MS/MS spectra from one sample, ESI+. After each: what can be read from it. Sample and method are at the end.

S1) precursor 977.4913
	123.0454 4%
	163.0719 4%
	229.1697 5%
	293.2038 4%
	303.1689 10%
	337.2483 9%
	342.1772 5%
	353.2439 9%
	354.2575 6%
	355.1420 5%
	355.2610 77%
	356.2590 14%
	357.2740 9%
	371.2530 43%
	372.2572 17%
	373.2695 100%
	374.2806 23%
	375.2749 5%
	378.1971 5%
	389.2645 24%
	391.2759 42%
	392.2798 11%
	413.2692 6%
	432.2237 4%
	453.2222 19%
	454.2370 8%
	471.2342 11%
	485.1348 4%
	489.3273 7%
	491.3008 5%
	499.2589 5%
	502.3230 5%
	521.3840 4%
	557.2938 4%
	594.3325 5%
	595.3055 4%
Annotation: Best ion formula, uncertain: C48H81O16S2+. Some main peaks are unassigned, so the spectrum may be mixed. It comes off at 4.7 min.

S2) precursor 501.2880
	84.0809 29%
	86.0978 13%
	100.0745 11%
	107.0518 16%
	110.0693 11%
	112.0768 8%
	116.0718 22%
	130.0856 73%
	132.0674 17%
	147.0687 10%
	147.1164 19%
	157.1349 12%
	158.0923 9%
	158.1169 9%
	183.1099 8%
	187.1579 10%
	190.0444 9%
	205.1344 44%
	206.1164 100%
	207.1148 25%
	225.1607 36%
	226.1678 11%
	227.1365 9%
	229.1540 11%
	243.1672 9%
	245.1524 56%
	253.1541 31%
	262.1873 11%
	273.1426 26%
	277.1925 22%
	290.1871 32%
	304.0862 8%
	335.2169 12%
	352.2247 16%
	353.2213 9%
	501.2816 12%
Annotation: Low-mass fragments fit 147.1164 C11H15+, 84.0809 C5H10N+. Possible markers: 84.0809 (lysine or pipecolate immonium). It comes off at 3.5 min.

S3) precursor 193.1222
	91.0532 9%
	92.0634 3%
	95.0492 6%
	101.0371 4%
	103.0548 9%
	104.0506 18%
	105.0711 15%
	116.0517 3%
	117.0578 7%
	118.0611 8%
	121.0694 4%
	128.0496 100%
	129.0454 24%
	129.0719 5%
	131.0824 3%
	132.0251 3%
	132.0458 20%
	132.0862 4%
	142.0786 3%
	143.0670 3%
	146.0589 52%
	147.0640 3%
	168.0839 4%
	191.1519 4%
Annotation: Best ion formula, uncertain: C12H17O2+. The call may need more than this one scan. Some main peaks are unassigned, so the spectrum may be mixed. It comes off at 3.3 min.

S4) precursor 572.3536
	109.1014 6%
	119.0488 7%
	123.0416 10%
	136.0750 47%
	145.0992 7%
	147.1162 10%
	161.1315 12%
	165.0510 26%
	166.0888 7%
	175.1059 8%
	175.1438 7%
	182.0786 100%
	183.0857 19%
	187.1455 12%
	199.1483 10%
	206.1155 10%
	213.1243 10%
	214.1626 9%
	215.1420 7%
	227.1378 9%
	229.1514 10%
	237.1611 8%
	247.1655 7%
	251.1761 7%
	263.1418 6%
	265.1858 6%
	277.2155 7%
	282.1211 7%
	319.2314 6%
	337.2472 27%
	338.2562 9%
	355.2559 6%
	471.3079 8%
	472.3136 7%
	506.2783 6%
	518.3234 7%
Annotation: Low-mass fragments fit 161.1315 C12H17+, 147.1162 C11H15+, 109.1014 C8H13+. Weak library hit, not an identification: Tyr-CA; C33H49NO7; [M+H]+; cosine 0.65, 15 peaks. It comes off at 4.8 min.

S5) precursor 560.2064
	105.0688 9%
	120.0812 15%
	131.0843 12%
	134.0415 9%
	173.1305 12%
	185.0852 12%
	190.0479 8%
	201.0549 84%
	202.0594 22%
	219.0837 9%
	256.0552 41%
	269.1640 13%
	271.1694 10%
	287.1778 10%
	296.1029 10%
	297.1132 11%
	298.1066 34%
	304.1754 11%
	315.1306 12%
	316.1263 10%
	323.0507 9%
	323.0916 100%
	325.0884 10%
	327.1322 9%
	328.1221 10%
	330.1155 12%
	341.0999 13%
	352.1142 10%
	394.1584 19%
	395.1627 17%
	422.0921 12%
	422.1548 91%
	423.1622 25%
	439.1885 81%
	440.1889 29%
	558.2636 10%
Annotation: Low-mass fragments fit 120.0812 C8H10N+. Possible markers: 120.0812 (phenylalanine immonium). It comes off at 3.0 min.

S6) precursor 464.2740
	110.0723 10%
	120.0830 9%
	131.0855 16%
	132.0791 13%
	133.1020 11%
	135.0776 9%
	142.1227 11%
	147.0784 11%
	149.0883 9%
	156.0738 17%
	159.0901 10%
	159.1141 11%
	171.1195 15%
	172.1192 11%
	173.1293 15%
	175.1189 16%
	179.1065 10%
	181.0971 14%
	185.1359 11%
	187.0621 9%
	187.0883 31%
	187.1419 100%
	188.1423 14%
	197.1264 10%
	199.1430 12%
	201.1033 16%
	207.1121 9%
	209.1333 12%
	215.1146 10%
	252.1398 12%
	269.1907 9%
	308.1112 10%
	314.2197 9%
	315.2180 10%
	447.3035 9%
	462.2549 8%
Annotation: Low-mass fragments fit 142.1227 C8H16NO+, 131.0855 C10H11+. It comes off at 4.2 min.

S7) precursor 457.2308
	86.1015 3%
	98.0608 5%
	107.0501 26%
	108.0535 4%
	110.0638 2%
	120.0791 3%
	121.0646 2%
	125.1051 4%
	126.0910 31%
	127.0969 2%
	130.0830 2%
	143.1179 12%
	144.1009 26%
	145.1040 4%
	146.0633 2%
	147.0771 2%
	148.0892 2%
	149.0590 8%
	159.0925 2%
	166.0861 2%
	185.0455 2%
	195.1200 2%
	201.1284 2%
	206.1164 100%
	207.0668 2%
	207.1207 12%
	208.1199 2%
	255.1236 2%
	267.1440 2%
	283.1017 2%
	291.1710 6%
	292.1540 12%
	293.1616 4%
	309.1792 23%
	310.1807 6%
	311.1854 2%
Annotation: Best ion formula, uncertain: C25H33N2O6+. It comes off at 3.9 min.
Possible structures for C25H32N2O6 [M+H]+ (probability): O=C(O)CCCN(CCCNC(=O)CCc1ccc(O)cc1)C(=O)CCc1ccc(O)cc1 (in silico), p=0.12; not listed, p=0.88
Annotated peaks: 98.0608 = C5H8NO+; 126.0910 = C7H12NO+; 143.1179 = C7H15N2O+; 144.1009 = C7H14NO2+; 149.0590 = C9H9O2+; 206.1164 = C12H16NO2+; 291.1710 = C16H23N2O3+; 292.1540 = C16H22NO4+; 309.1792 = C16H25N2O4+

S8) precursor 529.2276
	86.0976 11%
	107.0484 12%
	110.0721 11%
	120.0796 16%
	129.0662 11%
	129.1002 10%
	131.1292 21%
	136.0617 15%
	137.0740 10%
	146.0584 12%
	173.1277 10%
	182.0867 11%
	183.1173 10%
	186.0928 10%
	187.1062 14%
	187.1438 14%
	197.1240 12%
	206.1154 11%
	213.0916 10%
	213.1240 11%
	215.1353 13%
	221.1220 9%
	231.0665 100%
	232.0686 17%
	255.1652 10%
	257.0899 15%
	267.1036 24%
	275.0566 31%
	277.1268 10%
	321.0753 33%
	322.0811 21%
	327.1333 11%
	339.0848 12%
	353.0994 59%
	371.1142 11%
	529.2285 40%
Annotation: Low-mass fragments fit 131.1292 C5H15N4+. It comes off at 3.5 min.

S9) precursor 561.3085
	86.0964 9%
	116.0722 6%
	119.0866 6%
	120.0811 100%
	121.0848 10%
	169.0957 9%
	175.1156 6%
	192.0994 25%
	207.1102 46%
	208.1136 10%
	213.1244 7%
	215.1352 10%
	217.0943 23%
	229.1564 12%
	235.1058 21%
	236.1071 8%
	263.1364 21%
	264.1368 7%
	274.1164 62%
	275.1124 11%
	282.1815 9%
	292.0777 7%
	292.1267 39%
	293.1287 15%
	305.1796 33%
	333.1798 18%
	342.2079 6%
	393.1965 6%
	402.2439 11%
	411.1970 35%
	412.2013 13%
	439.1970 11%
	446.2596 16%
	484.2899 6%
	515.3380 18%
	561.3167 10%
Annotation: Low-mass fragments fit 120.0811 C8H10N+, 86.0964 C5H12N+. Possible markers: 120.0811 (phenylalanine immonium). It comes off at 4.2 min.

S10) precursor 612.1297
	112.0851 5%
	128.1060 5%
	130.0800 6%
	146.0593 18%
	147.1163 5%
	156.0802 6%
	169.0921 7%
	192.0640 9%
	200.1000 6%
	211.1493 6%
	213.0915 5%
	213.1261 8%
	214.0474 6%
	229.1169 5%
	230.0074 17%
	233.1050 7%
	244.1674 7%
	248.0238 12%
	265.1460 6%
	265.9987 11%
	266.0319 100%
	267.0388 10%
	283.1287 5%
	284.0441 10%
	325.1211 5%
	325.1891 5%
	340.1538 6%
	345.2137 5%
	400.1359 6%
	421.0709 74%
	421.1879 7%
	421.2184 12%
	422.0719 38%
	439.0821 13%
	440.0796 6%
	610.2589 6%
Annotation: Low-mass fragments fit 156.0802 C11H10N+, 147.1163 C11H15+. It comes off at 3.2 min.

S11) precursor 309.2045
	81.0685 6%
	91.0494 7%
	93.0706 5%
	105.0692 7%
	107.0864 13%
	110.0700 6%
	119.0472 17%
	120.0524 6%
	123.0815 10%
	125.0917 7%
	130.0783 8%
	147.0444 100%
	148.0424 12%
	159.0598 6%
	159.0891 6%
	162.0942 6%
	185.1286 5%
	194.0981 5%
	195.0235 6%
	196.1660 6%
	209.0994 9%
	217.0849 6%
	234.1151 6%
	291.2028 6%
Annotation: Best ion formula, uncertain: C18H29O4+. The call may need more than this one scan. It comes off at 4.0 min.
Annotated peaks: 93.0706 = C7H9+; 105.0692 = C8H9+; 107.0864 = C8H11+; 147.0444 = C9H7O2+

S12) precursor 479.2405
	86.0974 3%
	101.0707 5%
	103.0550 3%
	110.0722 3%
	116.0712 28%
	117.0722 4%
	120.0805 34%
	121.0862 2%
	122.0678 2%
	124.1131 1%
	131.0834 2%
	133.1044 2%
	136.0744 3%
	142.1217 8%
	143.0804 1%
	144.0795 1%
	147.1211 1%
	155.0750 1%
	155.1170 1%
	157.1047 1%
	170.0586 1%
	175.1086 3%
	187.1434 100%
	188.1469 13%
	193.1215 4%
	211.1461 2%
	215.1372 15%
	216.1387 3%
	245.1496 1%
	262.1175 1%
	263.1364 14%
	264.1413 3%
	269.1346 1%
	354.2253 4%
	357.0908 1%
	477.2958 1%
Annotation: Low-mass fragments fit 120.0805 C8H10N+, 116.0712 C5H10NO2+. Possible markers: 120.0805 (phenylalanine immonium). It comes off at 3.7 min.

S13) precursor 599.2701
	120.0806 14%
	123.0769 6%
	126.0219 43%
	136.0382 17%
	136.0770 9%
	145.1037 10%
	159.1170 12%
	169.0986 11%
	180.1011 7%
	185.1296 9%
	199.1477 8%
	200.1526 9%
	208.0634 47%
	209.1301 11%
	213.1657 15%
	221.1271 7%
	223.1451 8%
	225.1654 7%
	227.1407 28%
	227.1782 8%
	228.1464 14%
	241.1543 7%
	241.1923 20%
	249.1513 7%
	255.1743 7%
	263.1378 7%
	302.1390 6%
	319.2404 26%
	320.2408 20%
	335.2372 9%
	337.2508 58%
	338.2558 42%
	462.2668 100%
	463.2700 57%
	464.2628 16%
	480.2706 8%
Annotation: Low-mass fragments fit 159.1170 C12H15+, 120.0806 C8H10N+. It comes off at 4.0 min.

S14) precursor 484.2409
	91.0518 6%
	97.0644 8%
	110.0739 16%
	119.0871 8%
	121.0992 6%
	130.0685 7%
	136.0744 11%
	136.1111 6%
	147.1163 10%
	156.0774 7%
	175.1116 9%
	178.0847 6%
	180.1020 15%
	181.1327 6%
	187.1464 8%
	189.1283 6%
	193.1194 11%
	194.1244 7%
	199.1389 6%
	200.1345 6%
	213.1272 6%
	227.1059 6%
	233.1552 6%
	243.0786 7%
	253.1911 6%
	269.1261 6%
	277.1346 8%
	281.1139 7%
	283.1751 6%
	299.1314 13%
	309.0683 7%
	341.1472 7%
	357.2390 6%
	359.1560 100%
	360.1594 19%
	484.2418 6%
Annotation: Low-mass fragments fit 147.1163 C11H15+, 136.1111 C9H14N+. It comes off at 4.3 min.

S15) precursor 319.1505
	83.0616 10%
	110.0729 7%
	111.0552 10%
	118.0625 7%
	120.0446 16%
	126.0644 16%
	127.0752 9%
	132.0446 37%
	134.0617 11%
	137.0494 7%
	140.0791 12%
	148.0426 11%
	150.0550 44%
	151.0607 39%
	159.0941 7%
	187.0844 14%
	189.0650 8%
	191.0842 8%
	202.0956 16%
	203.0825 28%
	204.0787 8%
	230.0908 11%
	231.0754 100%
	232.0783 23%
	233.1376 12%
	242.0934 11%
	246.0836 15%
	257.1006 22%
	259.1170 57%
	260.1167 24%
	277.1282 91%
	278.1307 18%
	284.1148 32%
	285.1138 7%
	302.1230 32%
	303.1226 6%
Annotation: Ion C14H19N6O3+, likely [M+H]+ of C14H18N6O3; structure open. It comes off at 3.0 min.
Annotated peaks: 111.0552 = C5H7N2O+; 120.0446 = C7H6NO+; 127.0752 = C7H11O2+; 132.0446 = C8H6NO+; 150.0550 = C8H8NO2+; 151.0607 = C6H7N4O+; 187.0844 = C9H9N5+•; 189.0650 = C10H9N2O2+; 202.0956 = C9H10N6+•; 203.0825 = C11H11N2O2+; 231.0754 = C12H11N2O3+ (loss of C2H8N4); 242.0934 = C13H12N3O2+ (loss of CH7N3O); 259.1170 = C13H15N4O2+ (loss of CH4N2O); 277.1282 = C13H17N4O3+ (loss of CH2N2); 284.1148 = C14H14N5O2+ (loss of H2O + NH3); 302.1230 = C14H16N5O3+ (loss of NH3)

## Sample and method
Species: Mus musculus
Mass spectrometer: maXis
Preparation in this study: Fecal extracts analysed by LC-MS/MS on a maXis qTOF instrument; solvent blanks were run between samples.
Time: before antibiotics
Material: feces
Treatment: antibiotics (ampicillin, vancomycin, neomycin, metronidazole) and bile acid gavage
Method: maXis qTOF, LC-MS/MS
Data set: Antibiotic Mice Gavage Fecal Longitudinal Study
